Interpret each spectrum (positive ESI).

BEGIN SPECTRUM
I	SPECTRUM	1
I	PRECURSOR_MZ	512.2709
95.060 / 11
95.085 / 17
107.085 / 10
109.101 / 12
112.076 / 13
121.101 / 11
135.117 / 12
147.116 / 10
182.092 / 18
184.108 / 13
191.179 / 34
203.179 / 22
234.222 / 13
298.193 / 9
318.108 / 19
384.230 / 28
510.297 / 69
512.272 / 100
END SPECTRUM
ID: Small ions: 147.116 C11H15+, 109.101 C8H13+, 107.085 C8H11+, 95.085 C7H11+. RT 8.7 min.

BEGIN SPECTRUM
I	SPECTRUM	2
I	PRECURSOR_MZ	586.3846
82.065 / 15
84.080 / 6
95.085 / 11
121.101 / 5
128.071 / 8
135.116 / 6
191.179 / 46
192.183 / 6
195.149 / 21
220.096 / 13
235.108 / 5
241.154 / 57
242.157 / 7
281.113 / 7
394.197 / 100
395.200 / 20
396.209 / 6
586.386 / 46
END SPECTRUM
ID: Small ions: 95.085 C7H11+, 84.080 C5H10N+, 82.065 C5H8N+. RT 9.1 min.

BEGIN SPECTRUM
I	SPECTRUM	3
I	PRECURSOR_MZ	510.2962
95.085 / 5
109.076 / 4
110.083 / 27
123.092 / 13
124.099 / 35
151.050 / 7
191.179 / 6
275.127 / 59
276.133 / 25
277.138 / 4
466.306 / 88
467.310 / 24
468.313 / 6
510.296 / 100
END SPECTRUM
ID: Mass differences fit CO2 to 466.306. Small ions: 123.092 C7H11N2+, 95.085 C7H11+. RT 8.3 min.

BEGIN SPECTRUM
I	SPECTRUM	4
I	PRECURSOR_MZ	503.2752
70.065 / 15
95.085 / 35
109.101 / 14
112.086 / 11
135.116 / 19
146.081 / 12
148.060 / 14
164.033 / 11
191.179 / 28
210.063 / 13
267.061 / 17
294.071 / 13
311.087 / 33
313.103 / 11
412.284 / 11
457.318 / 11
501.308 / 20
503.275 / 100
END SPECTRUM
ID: Small ions: 146.081 C6H12NO3+, 109.101 C8H13+, 95.085 C7H11+, 70.065 C4H8N+. Tentative formulas, best first: C27H39N2O7+, score 0.09. RT 8.6 min.

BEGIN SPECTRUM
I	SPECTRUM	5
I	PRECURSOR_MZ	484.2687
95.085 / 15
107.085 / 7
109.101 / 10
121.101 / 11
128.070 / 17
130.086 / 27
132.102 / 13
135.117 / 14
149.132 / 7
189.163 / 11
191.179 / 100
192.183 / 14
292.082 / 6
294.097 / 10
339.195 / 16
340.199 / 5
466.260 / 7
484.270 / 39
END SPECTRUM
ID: Tentative formulas, best first: C28H38NO6+, score 0.87. Under C28H38NO6+: fragment formulas: 466.260 C28H36NO5+, 339.195 C22H27O3+, 294.097 C14H16NO6+, 292.082 C14H14NO6+, 189.163 C14H21+, 149.132 C11H17+, 132.102 C6H14NO2+, 130.086 C6H12NO2+, 128.070 C6H10NO2+, 109.101 C8H13+, 107.085 C8H11+, 95.085 C7H11+. RT 8.9 min.

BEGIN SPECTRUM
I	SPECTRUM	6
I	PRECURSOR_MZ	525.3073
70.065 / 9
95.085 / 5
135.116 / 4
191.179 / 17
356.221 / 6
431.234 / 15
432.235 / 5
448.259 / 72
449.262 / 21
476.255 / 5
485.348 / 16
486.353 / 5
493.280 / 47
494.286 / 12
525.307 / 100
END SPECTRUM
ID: Mass differences fit CH4O to 493.280. Small ions: 95.085 C7H11+, 70.065 C4H8N+. RT 8.6 min.

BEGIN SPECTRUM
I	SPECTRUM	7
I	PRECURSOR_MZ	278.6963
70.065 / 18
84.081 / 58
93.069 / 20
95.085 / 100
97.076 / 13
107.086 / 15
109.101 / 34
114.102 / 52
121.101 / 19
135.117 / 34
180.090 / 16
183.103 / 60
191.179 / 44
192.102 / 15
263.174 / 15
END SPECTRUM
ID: Small ions: 70.065 C4H8N+. RT 8.3 min.

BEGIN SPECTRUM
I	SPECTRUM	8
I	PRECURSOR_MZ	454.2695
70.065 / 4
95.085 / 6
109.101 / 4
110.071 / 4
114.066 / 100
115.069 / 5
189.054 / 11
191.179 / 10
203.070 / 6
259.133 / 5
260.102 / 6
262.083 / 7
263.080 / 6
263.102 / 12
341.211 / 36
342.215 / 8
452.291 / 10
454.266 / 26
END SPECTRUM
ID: Small ions: 95.085 C7H11+. Tentative formulas, best first: C26H36N3O4+, score 0.32. RT 8.2 min.

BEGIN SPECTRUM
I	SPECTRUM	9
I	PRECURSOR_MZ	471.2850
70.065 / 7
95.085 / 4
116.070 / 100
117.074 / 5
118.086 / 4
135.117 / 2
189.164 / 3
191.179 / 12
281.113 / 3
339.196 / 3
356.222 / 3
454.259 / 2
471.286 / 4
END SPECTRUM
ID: Ion formula probably C27H39N2O5+. RT 8.7 min.
Fragment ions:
- 471.286 C27H39N2O5+ precursor
- 118.086 C5H12NO2+
- 116.070 C5H10NO2+
- 95.085 C7H11+
- 70.065 C4H8N+

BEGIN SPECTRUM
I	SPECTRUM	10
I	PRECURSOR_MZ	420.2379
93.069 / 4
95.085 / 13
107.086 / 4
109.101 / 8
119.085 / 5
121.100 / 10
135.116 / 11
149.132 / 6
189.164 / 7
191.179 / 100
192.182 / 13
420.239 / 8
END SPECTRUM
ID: Tentative formulas, best first: C23H34NO6+, score 0.66. Under C23H34NO6+: fragments: 189.164 C14H21+, 149.132 C11H17+, 119.085 C9H11+, 109.101 C8H13+, 107.086 C8H11+, 95.085 C7H11+. RT 9.2 min.

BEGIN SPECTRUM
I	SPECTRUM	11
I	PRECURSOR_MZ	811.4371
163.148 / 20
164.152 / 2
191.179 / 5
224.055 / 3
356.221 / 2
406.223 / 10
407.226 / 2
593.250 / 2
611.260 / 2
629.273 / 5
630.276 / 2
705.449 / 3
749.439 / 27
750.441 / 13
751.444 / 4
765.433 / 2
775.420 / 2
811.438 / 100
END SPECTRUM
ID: Small ions: 163.148 C12H19+. RT 8.3 min.

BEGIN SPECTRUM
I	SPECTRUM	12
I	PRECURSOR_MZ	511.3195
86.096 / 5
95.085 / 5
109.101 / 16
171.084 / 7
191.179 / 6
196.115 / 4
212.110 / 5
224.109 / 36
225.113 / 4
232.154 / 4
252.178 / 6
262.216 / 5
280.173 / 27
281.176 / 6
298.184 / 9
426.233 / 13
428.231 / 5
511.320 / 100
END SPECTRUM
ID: Small ions: 109.101 C8H13+, 86.096 C5H12N+. Tentative formulas, best first: C27H47N2O5S+, score 0.26. RT 9.0 min.

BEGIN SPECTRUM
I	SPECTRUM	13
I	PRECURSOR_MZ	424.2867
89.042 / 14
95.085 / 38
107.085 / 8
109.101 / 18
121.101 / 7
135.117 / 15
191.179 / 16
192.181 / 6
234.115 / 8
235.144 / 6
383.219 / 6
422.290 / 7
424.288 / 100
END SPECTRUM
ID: Small ions: 107.085 C8H11+, 95.085 C7H11+. Tentative formulas, best first: C24H42NO3S+, score 0.45. RT 9.3 min.

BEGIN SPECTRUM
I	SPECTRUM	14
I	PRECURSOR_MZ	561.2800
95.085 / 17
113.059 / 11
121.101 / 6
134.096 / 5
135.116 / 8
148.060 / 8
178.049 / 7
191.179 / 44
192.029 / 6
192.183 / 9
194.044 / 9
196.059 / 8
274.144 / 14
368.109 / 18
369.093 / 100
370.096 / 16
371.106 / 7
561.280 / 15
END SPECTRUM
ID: Small ions: 134.096 C9H12N+, 95.085 C7H11+. RT 9.3 min.

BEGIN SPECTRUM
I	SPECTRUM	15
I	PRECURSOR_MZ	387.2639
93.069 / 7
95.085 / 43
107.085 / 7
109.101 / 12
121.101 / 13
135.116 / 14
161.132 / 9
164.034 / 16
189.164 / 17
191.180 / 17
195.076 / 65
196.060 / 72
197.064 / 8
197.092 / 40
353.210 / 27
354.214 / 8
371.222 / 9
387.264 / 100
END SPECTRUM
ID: Small ions: 161.132 C12H17+, 109.101 C8H13+, 95.085 C7H11+. RT 8.6 min.

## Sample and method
Organism or sample type: Dactylospongia (sponge)
Study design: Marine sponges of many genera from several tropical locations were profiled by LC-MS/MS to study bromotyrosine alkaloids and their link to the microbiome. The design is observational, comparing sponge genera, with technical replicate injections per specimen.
Setting: Solomon Islands
Material: frozen sponge tissue
Method: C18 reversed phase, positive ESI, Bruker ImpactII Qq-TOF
Extract: dichloromethane-methanol (1:1)
Data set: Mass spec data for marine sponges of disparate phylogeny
